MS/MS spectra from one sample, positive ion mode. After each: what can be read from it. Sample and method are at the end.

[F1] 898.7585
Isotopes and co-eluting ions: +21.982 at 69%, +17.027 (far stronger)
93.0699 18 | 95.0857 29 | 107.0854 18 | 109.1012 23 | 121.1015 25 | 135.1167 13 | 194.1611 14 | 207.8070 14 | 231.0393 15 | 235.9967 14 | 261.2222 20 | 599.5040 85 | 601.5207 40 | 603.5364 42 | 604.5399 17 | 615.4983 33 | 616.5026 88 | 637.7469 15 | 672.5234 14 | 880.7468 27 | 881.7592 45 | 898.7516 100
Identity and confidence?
Neutral losses: H2O to 880.7468. Fragments with one fitting formula: 135.1167 C10H15+, 121.1015 C9H13+, 109.1012 C8H13+, 107.0854 C8H11+, 95.0857 C7H11+, 93.0699 C7H9+. It comes off at 10.4 min. Collision energy 35.

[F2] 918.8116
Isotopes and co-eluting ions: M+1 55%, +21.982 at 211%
93.0697 11 [C7H9+] | 95.0854 25 [C7H11+] | 107.0855 12 [C8H11+] | 109.1011 16 [C8H13+] | 121.1011 16 [C9H13+] | 135.1168 11 [C10H15+] | 149.1324 14 [C11H17+] | 243.2109 13 [C18H27+] | 261.2216 46 [C18H29O+] | 317.2095 10 | 339.2903 19 [C21H39O3+] | 573.4882 100 [C37H65O4+] | 575.5038 46 [C37H67O4+] | 577.5181 38 [C37H69O4+] | 599.5035 75 | 600.5082 26 | 601.5153 66 | 602.5244 13 | 603.5305 27 | 605.5414 11 | 855.7435 44 [C55H99O6+ (loss of C2H9NO)] | 883.7659 69
Which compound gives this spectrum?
Likely formula C57H104O7 ([M+NH4]+, ion C57H108NO7+). Confidence 0.85. It comes off at 10.4 min. Collision energy 35.

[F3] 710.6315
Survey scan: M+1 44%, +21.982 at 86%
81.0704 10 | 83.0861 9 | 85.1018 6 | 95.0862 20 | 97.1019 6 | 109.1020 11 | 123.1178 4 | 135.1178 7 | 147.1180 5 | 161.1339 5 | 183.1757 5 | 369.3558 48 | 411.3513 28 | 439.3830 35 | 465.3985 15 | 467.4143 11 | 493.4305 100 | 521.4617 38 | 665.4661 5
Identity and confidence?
Ion formula probably C43H84NO6+. It comes off at 10.4 min. Collision energy 35.

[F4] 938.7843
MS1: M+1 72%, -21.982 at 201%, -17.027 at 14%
95.0854 12 [C7H11+] | 109.1010 6 [C8H13+] | 117.0698 7 [C9H9+] | 121.1010 6 [C9H13+] | 131.0854 11 [C10H11+] | 201.1642 7 [C15H21+] | 267.2109 14 [C20H27+] | 285.2216 25 [C20H29O+] | 309.2218 8 [C22H29O+] | 339.2904 12 [C21H39O3+] | 568.4060 9 | 575.5060 7 | 577.5195 32 [C37H69O4+] | 601.5203 50 [C39H69O4+] | 603.5341 11 | 621.4883 15 | 623.5045 12 | 798.6313 9 | 849.6583 14 | 850.6625 100 | 903.7450 37 | 920.7408 53
Best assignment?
Ion formula probably C57H105NNaO7+. This ion alone may not settle the call. Confidence 0.72. It comes off at 10.4 min. Collision energy 35.

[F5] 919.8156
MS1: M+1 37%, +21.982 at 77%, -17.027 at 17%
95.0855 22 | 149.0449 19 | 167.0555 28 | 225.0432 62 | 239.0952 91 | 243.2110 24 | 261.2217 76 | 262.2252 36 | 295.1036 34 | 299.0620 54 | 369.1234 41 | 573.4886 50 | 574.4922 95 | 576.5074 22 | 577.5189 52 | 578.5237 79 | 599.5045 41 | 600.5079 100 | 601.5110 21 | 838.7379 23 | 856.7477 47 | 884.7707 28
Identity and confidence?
Ion formula probably C57H108NO7+. What was isolated is the M+1 isotope of that ion. It comes off at 10.5 min. Collision energy 35.

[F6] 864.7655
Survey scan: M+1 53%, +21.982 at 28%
93.0698 6 [C7H9+] | 95.0855 14 [C7H11+] | 109.1011 7 [C8H13+] | 121.1012 7 [C9H13+] | 135.1169 7 [C10H15+] | 149.1324 4 [C11H17+] | 243.2109 14 [C18H27+] | 261.2216 40 [C18H29O+] | 313.2742 11 [C19H37O3+] | 317.2479 8 [C21H33O2+] | 499.4523 4 | 547.4731 16 [C35H63O4+] | 549.4886 36 [C35H65O4+] | 551.5041 37 [C35H67O4+] | 573.4883 100 | 575.5046 10 [C37H67O4+] | 577.5195 13 [C37H69O4+] | 601.5205 11 | 811.7184 9 [C53H95O5+ (loss of 2 H2O + NH3)] | 829.7288 21 [C53H97O6+ (loss of H2O + NH3)]
Which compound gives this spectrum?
Composition C53H102NO7+; not identified further. Confidence 0.94. It comes off at 10.5 min. Collision energy 35.

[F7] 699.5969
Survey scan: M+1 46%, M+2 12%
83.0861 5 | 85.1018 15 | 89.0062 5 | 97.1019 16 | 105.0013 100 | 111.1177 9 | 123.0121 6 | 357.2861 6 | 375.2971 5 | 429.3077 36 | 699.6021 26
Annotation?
Fragments with one fitting formula: 85.1018 C6H13+, 83.0861 C6H11+. It comes off at 10.5 min. Collision energy 35.

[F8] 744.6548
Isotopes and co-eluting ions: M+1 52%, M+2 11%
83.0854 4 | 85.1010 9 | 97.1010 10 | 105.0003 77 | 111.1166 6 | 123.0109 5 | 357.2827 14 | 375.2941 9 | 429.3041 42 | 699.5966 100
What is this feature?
Neutral losses: C2H7N to 699.5966. Fragments with one fitting formula: 111.1166 C8H15+, 97.1010 C7H13+, 85.1010 C6H13+. Candidate ion formulas, none certain: C44H90NO5S+ (score 0.29, explains 86%). It comes off at 10.5 min. Collision energy 35.

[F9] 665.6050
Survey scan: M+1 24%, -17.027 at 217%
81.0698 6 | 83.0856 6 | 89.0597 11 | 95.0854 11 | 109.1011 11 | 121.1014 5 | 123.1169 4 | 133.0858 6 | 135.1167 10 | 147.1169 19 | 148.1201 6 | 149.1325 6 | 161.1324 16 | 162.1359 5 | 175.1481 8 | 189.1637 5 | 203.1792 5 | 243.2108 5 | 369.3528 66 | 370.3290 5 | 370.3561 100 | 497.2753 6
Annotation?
Ion formula probably C45H78NO2+. What was isolated is the M+1 isotope of that ion. Confidence 0.86. It comes off at 10.5 min. Collision energy 35.

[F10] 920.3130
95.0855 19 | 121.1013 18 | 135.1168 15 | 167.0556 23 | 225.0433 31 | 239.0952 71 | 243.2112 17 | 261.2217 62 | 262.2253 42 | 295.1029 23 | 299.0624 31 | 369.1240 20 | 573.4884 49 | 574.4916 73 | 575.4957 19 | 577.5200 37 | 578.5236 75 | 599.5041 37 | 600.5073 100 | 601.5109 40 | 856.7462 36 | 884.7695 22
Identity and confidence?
Fragments with one fitting formula: 135.1168 C10H15+, 121.1013 C9H13+, 95.0855 C7H11+. The spectrum may be mixed. It comes off at 10.5 min. Collision energy 35.

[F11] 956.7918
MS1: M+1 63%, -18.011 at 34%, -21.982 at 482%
105.0698 11 [C8H9+] | 107.0854 9 [C8H11+] | 109.1011 10 [C8H13+] | 117.0698 18 [C9H9+] | 119.0854 11 [C9H11+] | 121.1011 15 [C9H13+] | 129.0698 13 [C10H9+] | 131.0855 19 [C10H11+] | 135.1168 12 [C10H15+] | 143.0853 12 [C11H11+] | 159.1169 10 [C12H15+] | 169.1013 9 [C13H13+] | 171.1166 11 [C13H15+] | 199.1482 10 [C15H19+] | 265.2528 12 [C18H33O+] | 311.2369 13 [C22H31O+] | 339.2903 20 [C21H39O3+] | 577.5196 39 [C37H69O4+] | 603.5357 100 [C39H71O4+] | 623.5039 15 [C41H67O4+] | 639.5005 14 [C41H67O5+] | 905.7612 17
What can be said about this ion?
Ion formula probably C59H106NO8+. This scan alone may not settle the call. Confidence 0.72. It comes off at 10.5 min. Collision energy 35.

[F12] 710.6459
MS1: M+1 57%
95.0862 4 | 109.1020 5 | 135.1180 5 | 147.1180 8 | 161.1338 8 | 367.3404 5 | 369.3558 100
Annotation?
Ion formula probably C47H84NO3+. The call may need more than this one scan. Much of the strong signal is not assigned to this ion. It comes off at 10.5 min. Collision energy 35.

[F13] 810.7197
95.0854 26 [C7H11+] | 109.1010 11 [C8H13+] | 111.0916 44 | 122.1653 9 | 127.1288 9 | 133.1012 11 | 136.8715 9 | 177.1092 10 | 180.9511 10 | 338.3472 15 | 343.2581 13 | 445.5164 12 | 495.4426 100 [C31H59O4+] | 519.4427 32 | 523.4716 32 [C33H63O4+] | 537.4516 38 [C33H61O5+] | 547.4725 31 | 565.4850 32 [C35H65O5+] | 575.5032 23 | 593.5161 26 [C37H69O5+] | 684.1407 14 | 716.6572 12 [C46H86NO4+ (loss of C3H10O3)]
What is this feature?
Ion formula probably C49H96NO7+. It comes off at 10.5 min. Collision energy 35.

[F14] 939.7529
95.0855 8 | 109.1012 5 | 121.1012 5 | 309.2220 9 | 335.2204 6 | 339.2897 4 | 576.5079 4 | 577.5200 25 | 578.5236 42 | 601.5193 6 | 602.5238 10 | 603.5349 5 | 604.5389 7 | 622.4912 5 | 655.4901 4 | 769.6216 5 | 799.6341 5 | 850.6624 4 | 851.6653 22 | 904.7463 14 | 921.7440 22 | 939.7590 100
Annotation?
Ion formula probably C57H102NaO8+. The spectrum may be mixed. It comes off at 10.5 min. Collision energy 35.

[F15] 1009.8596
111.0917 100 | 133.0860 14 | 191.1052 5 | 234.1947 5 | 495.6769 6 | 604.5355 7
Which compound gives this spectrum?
Fragments with one fitting formula: 111.0917 C6H11N2+. It comes off at 10.5 min. Collision energy 35.

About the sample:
Species: Homo sapiens
Instrument: Obitrap ID-X Tribrid
Study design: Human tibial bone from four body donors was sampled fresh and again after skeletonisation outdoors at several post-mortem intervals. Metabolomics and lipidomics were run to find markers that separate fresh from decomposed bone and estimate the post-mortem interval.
Run details: decomposition stage: Fresh; time: 2-10 days (fresh, pre-placement); clinical group: deceased body donor; material: tibial bone; method: reversed-phase C18, positive ESI, lipidomics
Project: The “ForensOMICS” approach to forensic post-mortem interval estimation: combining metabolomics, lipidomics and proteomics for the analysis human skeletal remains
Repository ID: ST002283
